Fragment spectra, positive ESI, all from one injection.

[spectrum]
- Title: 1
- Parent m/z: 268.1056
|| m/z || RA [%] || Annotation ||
|| 268.103 || 60 || C10H14N5O4+ (precursor) ||
|| 263.029 || 9 ||  ||
|| 249.166 || 12 ||  ||
|| 206.958 || 8 ||  ||
|| 157.039 || 9 || C9H5N2O+ ||
|| 154.940 || 9 ||  ||
|| 137.059 || 14 ||  ||
|| 136.081 || 8 ||  ||
|| 136.060 || 100 || C4H10NO4+ ||
|| 101.056 || 10 ||  ||
Assignment: Likely Adenosine, Nc1ncnc2c1ncn2C1OC(CO)C(O)C1O (C10H13N5O4, [M+H]+). A better scan would help confirm this. Estimated probability 0.71. RT = 25 s.
Structure candidates for C10H13N5O4 [M+H]+, most likely first: Adenosine, Nc1ncnc2c1ncn2C1OC(CO)C(O)C1O 0.71; not listed 0.29

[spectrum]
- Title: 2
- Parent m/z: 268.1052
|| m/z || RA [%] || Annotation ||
|| 268.105 || 46 || C10H14N5O4+ (precursor) ||
|| 240.018 || 9 ||  ||
|| 222.920 || 10 ||  ||
|| 152.104 || 11 ||  ||
|| 145.039 || 16 || C8H5N2O+ ||
|| 137.057 || 14 ||  ||
|| 136.060 || 100 ||  ||
|| 130.976 || 10 ||  ||
|| 127.033 || 8 ||  ||
|| 122.060 || 12 || C7H8NO+ ||
Assignment: Composition C10H14N5O4+; not identified further. A better scan would help confirm this. Estimated probability 0.95. RT = 27 s.
Structure candidates for C10H13N5O4 [M+H]+, most likely first: Adenosine, Nc1ncnc2c1ncn2C1OC(CO)C(O)C1O 0.27; not listed 0.73

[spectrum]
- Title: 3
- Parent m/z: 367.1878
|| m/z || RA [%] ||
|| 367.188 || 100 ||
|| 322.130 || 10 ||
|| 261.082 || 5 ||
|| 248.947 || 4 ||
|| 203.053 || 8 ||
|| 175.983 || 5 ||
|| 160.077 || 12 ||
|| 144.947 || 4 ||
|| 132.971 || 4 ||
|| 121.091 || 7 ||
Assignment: Composition C18H27N2O6+; not identified further. A better scan would help confirm this. RT = 40 s

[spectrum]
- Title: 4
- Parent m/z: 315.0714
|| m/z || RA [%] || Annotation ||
|| 298.144 || 6 ||  ||
|| 279.050 || 7 ||  ||
|| 254.050 || 6 ||  ||
|| 152.057 || 6 ||  ||
|| 147.028 || 27 ||  ||
|| 106.036 || 10 ||  ||
|| 105.029 || 100 || C2H5N2O3+ ||
|| 102.022 || 6 ||  ||
|| 101.018 || 6 ||  ||
|| 95.041 || 8 ||  ||
Assignment: Tentative composition C14H11N4O5+. A better scan would help confirm this. Estimated probability 0.72. RT = 67 s

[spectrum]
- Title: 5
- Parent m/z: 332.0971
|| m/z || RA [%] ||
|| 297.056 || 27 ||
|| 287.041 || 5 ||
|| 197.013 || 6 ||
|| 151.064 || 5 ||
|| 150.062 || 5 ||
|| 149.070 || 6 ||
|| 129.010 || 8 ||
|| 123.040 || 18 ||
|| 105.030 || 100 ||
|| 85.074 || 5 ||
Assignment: Composition C13H18NO9+; not identified further. A better scan would help confirm this. Much of the strong signal is not assigned to this ion. RT = 68 s

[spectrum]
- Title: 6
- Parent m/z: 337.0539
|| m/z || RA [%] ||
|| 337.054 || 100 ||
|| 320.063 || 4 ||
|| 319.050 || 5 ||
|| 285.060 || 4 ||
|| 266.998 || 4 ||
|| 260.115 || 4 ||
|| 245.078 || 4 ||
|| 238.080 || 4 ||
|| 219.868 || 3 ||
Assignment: Composition C13H14NaO9+; not identified further. This ion alone may not settle the call. RT = 69 s

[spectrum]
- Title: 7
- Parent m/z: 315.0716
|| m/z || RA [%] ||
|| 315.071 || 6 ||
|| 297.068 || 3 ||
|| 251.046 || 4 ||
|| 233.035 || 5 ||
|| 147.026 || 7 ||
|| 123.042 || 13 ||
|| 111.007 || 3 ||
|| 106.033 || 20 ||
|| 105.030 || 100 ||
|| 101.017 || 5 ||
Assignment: Composition C13H15O9+; not identified further. This ion alone may not settle the call. Much of the strong signal is not assigned to this ion. RT = 69 s

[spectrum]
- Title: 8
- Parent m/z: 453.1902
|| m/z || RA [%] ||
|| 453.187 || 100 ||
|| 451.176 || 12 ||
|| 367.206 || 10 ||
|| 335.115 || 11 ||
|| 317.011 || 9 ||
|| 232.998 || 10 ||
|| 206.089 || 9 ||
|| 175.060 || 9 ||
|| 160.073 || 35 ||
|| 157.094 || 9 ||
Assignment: Tentative composition C21H29N2O9+. A better scan would help confirm this. RT = 75 s

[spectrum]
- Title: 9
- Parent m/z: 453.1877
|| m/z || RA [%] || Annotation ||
|| 453.188 || 100 || C21H29N2O9+ (precursor) ||
|| 433.171 || 5 ||  ||
|| 421.132 || 5 ||  ||
|| 325.089 || 5 || C15H17O8+ ||
|| 234.988 || 7 ||  ||
|| 216.981 || 9 ||  ||
|| 205.134 || 5 || C12H17N2O+ ||
|| 160.073 || 13 ||  ||
|| 133.061 || 5 || C4H9N2O3+ ||
|| 132.077 || 5 ||  ||
Assignment: Likely formula C21H28N2O9 ([M+H]+, ion C21H29N2O9+). A better scan would help confirm this. Estimated probability 0.90. RT = 76 s.
Structure candidates for C21H28N2O9 [M+H]+, most likely first: CN(C)CCc1c[nH]c2ccc(OC3OC(COC(=O)CC(=O)O)C(O)C(O)C3O)cc12 (in silico) 0.10; CN(C)CCc1c[nH]c2cccc(OC3OC(COC(=O)CC(=O)O)C(O)C(O)C3O)c12 (in silico) 0.05; not listed 0.85

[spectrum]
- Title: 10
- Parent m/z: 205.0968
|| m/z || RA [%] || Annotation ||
|| 189.071 || 22 ||  ||
|| 188.069 || 100 || C11H10NO2+ ||
|| 170.053 || 10 ||  ||
|| 147.060 || 9 ||  ||
|| 146.058 || 40 ||  ||
|| 144.079 || 37 || C10H10N+ ||
|| 143.072 || 15 ||  ||
|| 132.078 || 12 ||  ||
|| 118.066 || 17 || C8H8N+ ||
|| 115.040 || 9 ||  ||
Assignment: Likely Tryptophan, NC(Cc1c[nH]c2ccccc12)C(=O)O (C11H12N2O2, [M+H]+). Class: Indoles and derivatives. A better scan would help confirm this. Estimated probability 0.87. RT = 77 s.
Structure candidates for C11H12N2O2 [M+H]+, most likely first: Tryptophan, NC(Cc1c[nH]c2ccccc12)C(=O)O 0.87; not listed 0.13

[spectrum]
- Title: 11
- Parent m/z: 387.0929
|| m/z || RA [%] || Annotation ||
|| 387.094 || 8 || C16H19O11+ (precursor) ||
|| 178.058 || 13 ||  ||
|| 177.054 || 100 || C10H9O3+ ||
|| 175.943 || 4 ||  ||
|| 159.117 || 4 ||  ||
|| 145.026 || 24 ||  ||
|| 118.036 || 4 ||  ||
|| 95.008 || 4 ||  ||
|| 86.093 || 4 ||  ||
|| 85.025 || 5 ||  ||
Assignment: Likely formula C16H18O11 ([M+H]+, ion C16H19O11+). A better scan would help confirm this. Estimated probability 0.92. RT = 78 s.
Structure candidates for C16H18O11 [M+H]+, most likely first: O-Feruloylgalactaric acid, COc1cc(C=CC(=O)OC(C(=O)O)C(O)C(O)C(O)C(=O)O)ccc1O 0.26; not listed 0.74

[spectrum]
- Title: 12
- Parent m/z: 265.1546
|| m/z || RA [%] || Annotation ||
|| 265.153 || 61 || C14H21N2O3+ (precursor) ||
|| 248.118 || 15 ||  ||
|| 240.905 || 7 ||  ||
|| 202.085 || 8 || C12H12NO2+ ||
|| 193.018 || 7 ||  ||
|| 178.062 || 11 ||  ||
|| 177.053 || 100 || C10H9O3+ ||
|| 161.010 || 7 ||  ||
|| 145.025 || 35 ||  ||
|| 109.027 || 8 || C6H5O2+ ||
Assignment: [M+H]+ of C14H20N2O3; a weak lead is Feruloylputrescine, COc1cc(C=CC(=O)NCCCCN)ccc1O or something close to it. A better scan would help confirm this. Estimated probability 0.54. RT = 79 s.
Structure candidates for C14H20N2O3 [M+H]+, most likely first: Feruloylputrescine, COc1cc(C=CC(=O)NCCCCN)ccc1O 0.34; COc1ccc(C=CC(=O)NCCCCN)cc1O 0.05; not listed 0.61

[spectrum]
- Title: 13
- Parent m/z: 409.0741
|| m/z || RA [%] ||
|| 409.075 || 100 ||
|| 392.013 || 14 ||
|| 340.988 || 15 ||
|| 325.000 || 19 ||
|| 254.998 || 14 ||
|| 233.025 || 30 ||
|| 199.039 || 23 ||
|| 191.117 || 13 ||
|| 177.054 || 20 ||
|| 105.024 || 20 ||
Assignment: Tentative composition C16H18NaO11+. A better scan would help confirm this. RT = 79 s

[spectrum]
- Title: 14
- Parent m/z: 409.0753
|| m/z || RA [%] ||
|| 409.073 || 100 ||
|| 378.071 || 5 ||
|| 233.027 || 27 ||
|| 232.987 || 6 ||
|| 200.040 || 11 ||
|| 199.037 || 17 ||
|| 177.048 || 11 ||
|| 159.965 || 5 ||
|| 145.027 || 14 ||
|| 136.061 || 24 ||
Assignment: Tentative composition C16H18NaO11+. A better scan would help confirm this. RT = 83 s

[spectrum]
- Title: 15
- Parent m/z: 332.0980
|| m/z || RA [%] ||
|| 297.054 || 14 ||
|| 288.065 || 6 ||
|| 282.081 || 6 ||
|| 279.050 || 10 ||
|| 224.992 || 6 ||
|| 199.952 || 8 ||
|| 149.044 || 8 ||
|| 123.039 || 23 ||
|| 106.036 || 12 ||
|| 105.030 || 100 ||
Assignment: Composition C13H18NO9+; not identified further. A better scan would help confirm this. Much of the strong signal is not assigned to this ion. RT = 83 s

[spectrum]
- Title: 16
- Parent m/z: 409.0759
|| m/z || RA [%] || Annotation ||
|| 409.073 || 100 || C16H18NaO11+ (precursor) ||
|| 404.853 || 13 ||  ||
|| 367.026 || 11 || C13H12NaO11+ ||
|| 254.995 || 10 ||  ||
|| 233.028 || 31 ||  ||
|| 199.037 || 26 ||  ||
|| 193.005 || 10 ||  ||
|| 177.053 || 55 ||  ||
|| 145.026 || 11 ||  ||
|| 127.034 || 11 ||  ||
Assignment: Likely O-Feruloylgalactaric acid, COc1cc(C=CC(=O)OC(C(=O)O)C(O)C(O)C(O)C(=O)O)ccc1O (C16H18O11, [M+Na]+). Class: Organooxygen compounds. A better scan would help confirm this. Estimated probability 0.80. RT = 86 s.
Structure candidates for C16H18O11 [M+Na]+, most likely first: O-Feruloylgalactaric acid, COc1cc(C=CC(=O)OC(C(=O)O)C(O)C(O)C(O)C(=O)O)ccc1O 0.80; not listed 0.20

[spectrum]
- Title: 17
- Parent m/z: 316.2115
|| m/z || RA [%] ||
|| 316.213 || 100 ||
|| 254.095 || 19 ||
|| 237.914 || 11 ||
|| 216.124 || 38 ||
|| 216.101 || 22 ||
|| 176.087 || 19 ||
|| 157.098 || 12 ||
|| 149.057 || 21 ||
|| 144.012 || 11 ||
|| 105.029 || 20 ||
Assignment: Tentative composition C16H30NO5+. RT = 86 s

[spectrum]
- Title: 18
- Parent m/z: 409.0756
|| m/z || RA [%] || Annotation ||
|| 409.074 || 100 || C16H18NaO11+ (precursor) ||
|| 233.028 || 27 || C8H9O8+ ||
|| 211.135 || 7 ||  ||
|| 199.035 || 21 || C10H8NaO3+ ||
|| 178.054 || 5 ||  ||
|| 177.054 || 39 || C10H9O3+ feruloyl acylium ||
|| 147.041 || 4 || C7H8NaO2+ ||
|| 145.022 || 12 ||  ||
|| 136.059 || 6 ||  ||
|| 117.091 || 4 || C6H13O2+ ||
Assignment: Likely O-Feruloylgalactaric acid, COc1cc(C=CC(=O)OC(C(=O)O)C(O)C(O)C(O)C(=O)O)ccc1O (C16H18O11, [M+Na]+). Class: Organooxygen compounds. A better scan would help confirm this. Estimated probability 0.80. RT = 86 s.
Structure candidates for C16H18O11 [M+Na]+, most likely first: O-Feruloylgalactaric acid, COc1cc(C=CC(=O)OC(C(=O)O)C(O)C(O)C(O)C(=O)O)ccc1O 0.80; not listed 0.20

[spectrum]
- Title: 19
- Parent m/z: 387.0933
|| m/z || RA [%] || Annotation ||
|| 338.870 || 2 ||  ||
|| 179.048 || 2 ||  ||
|| 178.055 || 14 ||  ||
|| 177.054 || 100 || C10H9O3+ ||
|| 145.026 || 24 ||  ||
|| 107.044 || 5 ||  ||
Assignment: Likely formula C16H18O11 ([M+H]+, ion C16H19O11+). A better scan would help confirm this. Estimated probability 0.92. RT = 87 s.
Structure candidates for C16H18O11 [M+H]+, most likely first: O-Feruloylgalactaric acid, COc1cc(C=CC(=O)OC(C(=O)O)C(O)C(O)C(O)C(=O)O)ccc1O 0.26; not listed 0.74

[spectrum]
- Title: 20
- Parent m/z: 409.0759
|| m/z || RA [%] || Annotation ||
|| 409.077 || 100 || C16H18NaO11+ (precursor) ||
|| 323.105 || 4 ||  ||
|| 281.094 || 4 ||  ||
|| 234.031 || 5 ||  ||
|| 233.021 || 23 ||  ||
|| 200.047 || 4 ||  ||
|| 199.037 || 18 ||  ||
|| 177.053 || 30 ||  ||
|| 149.061 || 7 ||  ||
|| 145.049 || 7 || C6H9O4+ ||
Assignment: Likely O-Feruloylgalactaric acid, COc1cc(C=CC(=O)OC(C(=O)O)C(O)C(O)C(O)C(=O)O)ccc1O (C16H18O11, [M+Na]+). Class: Organooxygen compounds. A better scan would help confirm this. Estimated probability 0.80. RT = 88 s.
Structure candidates for C16H18O11 [M+Na]+, most likely first: O-Feruloylgalactaric acid, COc1cc(C=CC(=O)OC(C(=O)O)C(O)C(O)C(O)C(=O)O)ccc1O 0.80; not listed 0.20

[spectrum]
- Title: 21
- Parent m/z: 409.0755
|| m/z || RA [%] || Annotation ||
|| 409.074 || 100 || C16H18NaO11+ (precursor) ||
|| 254.994 || 7 || C4H8NaO11+ ||
|| 233.026 || 29 ||  ||
|| 228.118 || 8 ||  ||
|| 199.034 || 15 || C10H8NaO3+ ||
|| 177.052 || 45 || C8H10NaO3+ ||
|| 162.054 || 7 ||  ||
|| 147.038 || 8 ||  ||
|| 145.024 || 14 ||  ||
|| 127.040 || 10 ||  ||
Assignment: Likely O-Feruloylgalactaric acid, COc1cc(C=CC(=O)OC(C(=O)O)C(O)C(O)C(O)C(=O)O)ccc1O (C16H18O11, [M+Na]+). Class: Organooxygen compounds. A better scan would help confirm this. Estimated probability 0.80. RT = 89 s.
Structure candidates for C16H18O11 [M+Na]+, most likely first: O-Feruloylgalactaric acid, COc1cc(C=CC(=O)OC(C(=O)O)C(O)C(O)C(O)C(=O)O)ccc1O 0.80; not listed 0.20

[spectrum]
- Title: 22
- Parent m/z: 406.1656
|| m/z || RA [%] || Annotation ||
|| 406.166 || 39 || C24H24NO5+ (precursor) ||
|| 331.131 || 12 || C22H19O3+ ||
|| 259.110 || 51 || C19H15O+ ||
|| 233.024 || 13 ||  ||
|| 178.055 || 15 ||  ||
|| 177.053 || 100 || C10H9O3+ ||
|| 174.092 || 21 || C11H12NO+ ||
|| 157.066 || 6 ||  ||
|| 145.029 || 10 || C9H5O2+ ||
|| 105.031 || 7 ||  ||
Assignment: Tentative composition C24H24NO5+. A better scan would help confirm this. Estimated probability 0.82. RT = 94 s

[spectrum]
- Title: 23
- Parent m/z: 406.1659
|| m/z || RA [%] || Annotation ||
|| 406.163 || 100 || C24H24NO5+ (precursor) ||
|| 331.132 || 19 || C22H19O3+ ||
|| 260.116 || 15 ||  ||
|| 259.110 || 99 || C19H15O+ ||
|| 233.027 || 12 ||  ||
|| 177.052 || 50 ||  ||
|| 174.093 || 12 ||  ||
|| 162.019 || 14 ||  ||
|| 156.083 || 12 ||  ||
|| 76.017 || 10 ||  ||
Assignment: Tentative composition C24H24NO5+. A better scan would help confirm this. Estimated probability 0.82. RT = 96 s

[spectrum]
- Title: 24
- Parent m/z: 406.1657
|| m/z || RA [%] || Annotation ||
|| 406.165 || 67 || C24H24NO5+ (precursor) ||
|| 331.136 || 9 ||  ||
|| 277.118 || 9 ||  ||
|| 260.109 || 11 ||  ||
|| 259.111 || 100 || C19H15O+ ||
|| 177.053 || 85 || C10H9O3+ ||
|| 174.093 || 15 ||  ||
|| 162.021 || 11 ||  ||
|| 156.084 || 11 ||  ||
|| 145.027 || 11 || C9H5O2+ ||
Assignment: Tentative composition C24H24NO5+. A better scan would help confirm this. Estimated probability 0.82. RT = 97 s

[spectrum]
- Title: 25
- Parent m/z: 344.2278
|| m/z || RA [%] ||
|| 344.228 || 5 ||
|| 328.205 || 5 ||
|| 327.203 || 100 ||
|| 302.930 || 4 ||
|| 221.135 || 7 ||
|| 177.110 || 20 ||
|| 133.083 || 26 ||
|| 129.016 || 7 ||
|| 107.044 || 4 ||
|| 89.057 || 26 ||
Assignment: Composition C14H34NO8+; not identified further. A better scan would help confirm this. RT = 98 s

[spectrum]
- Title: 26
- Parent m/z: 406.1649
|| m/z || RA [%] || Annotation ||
|| 406.163 || 37 || C24H24NO5+ (precursor) ||
|| 277.121 || 7 || C19H17O2+ ||
|| 259.111 || 65 || C19H15O+ ||
|| 233.030 || 11 ||  ||
|| 199.036 || 7 ||  ||
|| 178.055 || 9 ||  ||
|| 177.053 || 100 || C10H9O3+ ||
|| 174.093 || 11 ||  ||
|| 162.021 || 10 ||  ||
|| 145.026 || 14 || C9H5O2+ ||
Assignment: Tentative composition C24H24NO5+. A better scan would help confirm this. Estimated probability 0.82. RT = 99 s

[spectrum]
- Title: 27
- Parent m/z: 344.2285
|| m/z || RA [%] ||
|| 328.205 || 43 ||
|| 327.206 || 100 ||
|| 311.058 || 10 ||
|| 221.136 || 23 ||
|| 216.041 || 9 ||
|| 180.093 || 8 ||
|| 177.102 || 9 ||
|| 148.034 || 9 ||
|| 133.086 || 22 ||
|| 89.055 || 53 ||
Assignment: Composition C14H34NO8+; not identified further. A better scan would help confirm this. Much of the strong signal is not assigned to this ion. RT = 100 s

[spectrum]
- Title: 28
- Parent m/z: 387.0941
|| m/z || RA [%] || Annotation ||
|| 179.055 || 2 ||  ||
|| 178.059 || 11 ||  ||
|| 177.053 || 100 || C10H9O3+ ||
|| 149.058 || 7 || C9H9O2+ ||
|| 145.026 || 20 ||  ||
|| 134.034 || 2 ||  ||
|| 117.029 || 3 ||  ||
Assignment: Likely formula C16H18O11 ([M+H]+, ion C16H19O11+). A better scan would help confirm this. Estimated probability 0.92. RT = 100 s.
Structure candidates for C16H18O11 [M+H]+, most likely first: O-Feruloylgalactaric acid, COc1cc(C=CC(=O)OC(C(=O)O)C(O)C(O)C(O)C(=O)O)ccc1O 0.26; not listed 0.74

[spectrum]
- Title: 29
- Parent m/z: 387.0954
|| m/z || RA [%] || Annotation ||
|| 385.145 || 6 ||  ||
|| 303.103 || 8 ||  ||
|| 222.123 || 3 ||  ||
|| 205.093 || 5 ||  ||
|| 178.059 || 10 ||  ||
|| 177.055 || 100 || C10H9O3+ ||
|| 149.057 || 4 ||  ||
|| 147.042 || 4 ||  ||
|| 146.024 || 4 ||  ||
|| 145.027 || 28 || C9H5O2+ ||
Assignment: Likely formula C16H18O11 ([M+H]+, ion C16H19O11+). A better scan would help confirm this. Estimated probability 0.90. RT = 101 s.
Structure candidates for C16H18O11 [M+H]+, most likely first: O-Feruloylgalactaric acid, COc1cc(C=CC(=O)OC(C(=O)O)C(O)C(O)C(O)C(=O)O)ccc1O 0.23; not listed 0.77

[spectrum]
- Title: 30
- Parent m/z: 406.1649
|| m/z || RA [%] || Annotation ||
|| 406.165 || 37 || C24H24NO5+ (precursor) ||
|| 259.111 || 39 || C19H15O+ ||
|| 233.025 || 23 ||  ||
|| 179.054 || 10 ||  ||
|| 178.059 || 11 ||  ||
|| 177.055 || 100 || C10H9O3+ ||
|| 162.023 || 16 ||  ||
|| 157.067 || 8 ||  ||
|| 145.027 || 23 || C9H5O2+ ||
|| 117.030 || 10 ||  ||
Assignment: Tentative composition C24H24NO5+. A better scan would help confirm this. Estimated probability 0.80. RT = 104 s

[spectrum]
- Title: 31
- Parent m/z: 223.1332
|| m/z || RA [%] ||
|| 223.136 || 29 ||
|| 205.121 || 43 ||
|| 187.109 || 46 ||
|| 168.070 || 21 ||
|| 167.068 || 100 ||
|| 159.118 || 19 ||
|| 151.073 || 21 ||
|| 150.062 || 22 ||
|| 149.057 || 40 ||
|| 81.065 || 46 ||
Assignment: Composition C13H19O3+; not identified further. Much of the strong signal is not assigned to this ion. RT = 110 s

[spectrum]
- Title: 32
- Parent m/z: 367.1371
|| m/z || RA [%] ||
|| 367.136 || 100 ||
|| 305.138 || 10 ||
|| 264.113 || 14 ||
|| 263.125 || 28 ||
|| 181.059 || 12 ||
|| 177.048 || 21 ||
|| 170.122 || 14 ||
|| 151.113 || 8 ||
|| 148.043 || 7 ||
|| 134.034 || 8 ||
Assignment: Composition C16H24NaO8+; not identified further. A better scan would help confirm this. RT = 111 s

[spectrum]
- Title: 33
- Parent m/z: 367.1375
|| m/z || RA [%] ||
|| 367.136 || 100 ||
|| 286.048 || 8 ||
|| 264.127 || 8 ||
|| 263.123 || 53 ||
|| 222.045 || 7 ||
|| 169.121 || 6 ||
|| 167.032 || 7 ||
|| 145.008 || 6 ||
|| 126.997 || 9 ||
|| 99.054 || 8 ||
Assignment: Tentative composition C16H24NaO8+. A better scan would help confirm this. RT = 112 s

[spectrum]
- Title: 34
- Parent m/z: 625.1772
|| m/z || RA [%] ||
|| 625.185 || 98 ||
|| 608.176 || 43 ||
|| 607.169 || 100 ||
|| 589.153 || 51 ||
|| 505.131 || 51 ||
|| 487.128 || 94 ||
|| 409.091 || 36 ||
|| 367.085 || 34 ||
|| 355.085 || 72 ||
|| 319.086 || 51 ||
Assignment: Formula candidates: C29H29N4O12+ (96% of fragment height). Neutral losses: H2O to 607.169, 2 H2O to 589.153. RT = 115 s

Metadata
Species: Citrus sinensis
Instrument: maXis 4G
Material: leaf
Extract: ethanol (100%)
Dataset: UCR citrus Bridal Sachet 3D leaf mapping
